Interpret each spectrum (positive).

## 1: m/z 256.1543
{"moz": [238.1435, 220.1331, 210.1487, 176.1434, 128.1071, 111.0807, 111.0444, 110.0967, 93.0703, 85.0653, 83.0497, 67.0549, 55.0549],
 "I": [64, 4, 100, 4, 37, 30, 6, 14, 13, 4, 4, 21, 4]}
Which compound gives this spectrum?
C13H22NO4+; most likely C13H21NO4 as [M+H]+. No structure assigned. Confidence 0.77. RT 3.9 min.
Fragment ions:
  55.0549 C4H7+
  67.0549 C5H7+ (C8H15NO4 lost)
  93.0703 C7H9+ (C6H13NO4 lost)
  110.0967 C7H12N+ (C6H10O4 lost)
  111.0444 C6H7O2+ (C7H15NO2 lost)
  111.0807 C7H11O+ (C6H11NO3 lost)
  128.1071 C7H14NO+ (C6H8O3 lost)
  176.1434 C12H18N+ (CH4O4 lost)
  210.1487 C12H20NO2+ (CH2O2 lost)
  238.1435 C13H20NO3+ (H2O lost)

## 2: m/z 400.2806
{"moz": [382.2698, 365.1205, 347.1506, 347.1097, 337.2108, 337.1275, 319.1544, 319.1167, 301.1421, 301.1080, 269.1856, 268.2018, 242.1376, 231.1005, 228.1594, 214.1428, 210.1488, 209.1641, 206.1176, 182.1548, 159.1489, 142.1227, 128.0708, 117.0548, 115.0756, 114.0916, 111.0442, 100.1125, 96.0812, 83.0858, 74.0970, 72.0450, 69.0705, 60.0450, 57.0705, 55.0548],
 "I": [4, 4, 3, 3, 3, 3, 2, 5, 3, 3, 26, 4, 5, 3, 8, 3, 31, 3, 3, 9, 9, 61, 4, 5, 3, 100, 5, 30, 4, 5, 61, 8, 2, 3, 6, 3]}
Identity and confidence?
Ion formula probably C20H38N3O5+. Confidence 0.56. RT 4.0 min.
Fragment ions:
  57.0705 C4H9+
  72.0450 C3H6NO+
  74.0970 C4H12N+
  83.0858 C6H11+
  100.1125 C6H14N+
  111.0442 C6H7O2+
  114.0916 C6H12NO+
  117.0548 C5H9O3+
  142.1227 C8H16NO+
  159.1489 C8H19N2O+
  182.1548 C11H20NO+
  210.1488 C12H20NO2+ (C8H18N2O3 lost)
  228.1594 C12H22NO3+ (C8H16N2O2 lost)
  268.2018 C14H26N3O2+ (C6H12O3 lost)

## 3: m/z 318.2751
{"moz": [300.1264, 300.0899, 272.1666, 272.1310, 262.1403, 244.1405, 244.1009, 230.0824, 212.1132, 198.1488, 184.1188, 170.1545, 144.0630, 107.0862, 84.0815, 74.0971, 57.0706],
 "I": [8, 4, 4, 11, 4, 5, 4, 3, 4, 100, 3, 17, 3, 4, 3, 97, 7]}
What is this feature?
Small ions: 170.1545 C10H20NO+, 74.0971 C4H12N+. Candidate ion formulas, none certain: C16H36N3O3+ (score 0.14, explains 33%). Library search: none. RT 4.0 min.

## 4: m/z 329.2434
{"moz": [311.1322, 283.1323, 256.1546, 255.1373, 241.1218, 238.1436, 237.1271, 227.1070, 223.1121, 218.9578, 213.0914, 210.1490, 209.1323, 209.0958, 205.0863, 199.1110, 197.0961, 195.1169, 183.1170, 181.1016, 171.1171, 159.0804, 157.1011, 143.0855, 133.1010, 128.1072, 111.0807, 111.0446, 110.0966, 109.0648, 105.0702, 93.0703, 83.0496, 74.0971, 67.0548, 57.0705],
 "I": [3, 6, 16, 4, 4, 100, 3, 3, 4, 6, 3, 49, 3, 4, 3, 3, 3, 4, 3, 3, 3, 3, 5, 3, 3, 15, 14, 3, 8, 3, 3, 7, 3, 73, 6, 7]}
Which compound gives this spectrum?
Small ions: 128.1072 C7H14NO+, 111.0807 C7H11O+, 110.0966 C7H12N+, 93.0703 C7H9+, 74.0971 C4H12N+, 67.0548 C5H7+, 57.0705 C4H9+. No formula scored well. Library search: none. RT 4.0 min.

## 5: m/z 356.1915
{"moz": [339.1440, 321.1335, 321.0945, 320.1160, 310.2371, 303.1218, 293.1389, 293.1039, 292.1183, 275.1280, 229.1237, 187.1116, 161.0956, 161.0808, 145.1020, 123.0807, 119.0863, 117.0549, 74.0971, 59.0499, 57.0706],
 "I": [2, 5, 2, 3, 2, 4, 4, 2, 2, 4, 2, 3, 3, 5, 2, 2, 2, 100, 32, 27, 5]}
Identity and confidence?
Ion formula probably C14H30NO9+. Confidence 0.78. RT 4.0 min.
Fragment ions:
  57.0706 C4H9+
  59.0499 C3H7O+
  117.0549 C5H9O3+
  161.0808 C7H13O4+ (C7H17NO5 lost)

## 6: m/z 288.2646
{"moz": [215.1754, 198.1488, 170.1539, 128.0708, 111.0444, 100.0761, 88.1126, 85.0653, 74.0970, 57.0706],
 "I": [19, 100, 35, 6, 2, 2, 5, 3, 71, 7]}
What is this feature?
Candidate ion formulas, none certain: C15H34N3O2+ (score 0.59, explains 70%). Top candidate: [M+H]+ of C15H33N3O2. Under C15H34N3O2+: fragment formulas: 215.1754 C11H23N2O2+, 170.1539 C10H20NO+, 128.0708 C6H10NO2+, 88.1126 C5H14N+, 74.0970 C4H12N+, 57.0706 C4H9+. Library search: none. RT 4.0 min.

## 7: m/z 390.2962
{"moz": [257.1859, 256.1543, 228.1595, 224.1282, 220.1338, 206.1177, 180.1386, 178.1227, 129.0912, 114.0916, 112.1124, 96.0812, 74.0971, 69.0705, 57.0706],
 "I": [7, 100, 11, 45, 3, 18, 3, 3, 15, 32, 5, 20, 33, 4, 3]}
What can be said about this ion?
Small ions: 129.0912 C7H13O2+, 114.0916 C6H12NO+, 112.1124 C7H14N+, 96.0812 C6H10N+, 74.0971 C4H12N+. Candidate ion formulas, none certain: C19H40N3O5+ (score 0.44, explains 64%). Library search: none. RT 4.0 min.

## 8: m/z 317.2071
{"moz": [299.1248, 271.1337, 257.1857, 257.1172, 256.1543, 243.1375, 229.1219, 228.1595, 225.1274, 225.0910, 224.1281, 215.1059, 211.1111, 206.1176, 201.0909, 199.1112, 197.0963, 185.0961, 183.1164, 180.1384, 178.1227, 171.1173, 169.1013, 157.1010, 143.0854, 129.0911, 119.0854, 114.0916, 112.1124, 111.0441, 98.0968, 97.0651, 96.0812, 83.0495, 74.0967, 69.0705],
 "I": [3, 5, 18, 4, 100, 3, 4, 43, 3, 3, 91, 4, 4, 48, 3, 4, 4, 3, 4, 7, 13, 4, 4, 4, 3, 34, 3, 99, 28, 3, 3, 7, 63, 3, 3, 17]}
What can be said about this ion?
Precursor loses C2H4O2 to 257.1857. Candidate ion formulas, none certain: C15H29N2O5+ (score 0.61, explains 81%). Top candidate: [M+H]+ of C15H28N2O5. Under C15H29N2O5+: main product ions: 257.1857 C13H25N2O3+, 256.1543 C13H22NO4+, 228.1595 C12H22NO3+, 224.1281 C12H18NO3+, 206.1176 C12H16NO2+, 180.1384 C11H18NO+, 171.1173 C13H15+, 129.0911 C7H13O2+, 114.0916 C6H12NO+, 112.1124 C7H14N+, 97.0651 C6H9O+, 96.0812 C6H10N+, 69.0705 C5H9+. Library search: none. RT 4.0 min.

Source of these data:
Source given for the study: environmental samples
Acquired on: Q Exactive
Preparation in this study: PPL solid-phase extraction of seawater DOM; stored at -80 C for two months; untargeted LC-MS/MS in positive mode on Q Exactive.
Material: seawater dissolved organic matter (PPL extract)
Setting: shipboard incubation experiment
Method: LC-MS/MS positive mode, Q Exactive
Title: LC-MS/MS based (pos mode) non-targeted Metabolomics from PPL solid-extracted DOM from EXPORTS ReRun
Keywords: dom, EXPORTS, Marine Metabolomics
